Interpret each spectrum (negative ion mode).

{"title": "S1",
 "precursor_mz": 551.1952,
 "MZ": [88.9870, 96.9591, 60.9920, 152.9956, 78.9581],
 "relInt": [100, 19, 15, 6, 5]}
Tentative formulas, best first: C26H30F3N4O4S- 0.14. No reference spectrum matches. Energy setting: 27.5.

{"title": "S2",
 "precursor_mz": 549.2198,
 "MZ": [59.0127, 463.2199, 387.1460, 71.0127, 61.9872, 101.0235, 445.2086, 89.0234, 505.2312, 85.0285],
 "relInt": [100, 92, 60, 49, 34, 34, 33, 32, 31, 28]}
Mass differences fit CO2 to 505.2312, C3H2O3 to 463.2199. Tentative formulas, best first: C25H33N4O10- 0.16. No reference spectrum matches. Energy setting: 27.5.

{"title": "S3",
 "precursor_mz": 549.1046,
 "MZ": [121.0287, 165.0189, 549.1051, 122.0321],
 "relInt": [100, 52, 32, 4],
 "ion": ["C7H5O2-", "C8H5O4-", "precursor", ""]}
[M-H]- of C28H22O12; a weak lead is O=C(O)c1ccc(C(=O)OCCOC(=O)c2ccc(C(=O)OCCOC(=O)c3ccc(C(=O)O)cc3)cc2)cc1 or something close to it. Energy setting: 27.5.
Possible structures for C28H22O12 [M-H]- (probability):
  O=C(O)c1ccc(C(=O)OCCOC(=O)c2ccc(C(=O)OCCOC(=O)c3ccc(C(=O)O)cc3)cc2)cc1 (0.38)
  not listed (0.62)

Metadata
Species named by the depositors: Michelia maudiae
Instrument: Q Exactive
Dataset: Reference metabolome of Michelia maudiae, several tissues, redundant spectra removed
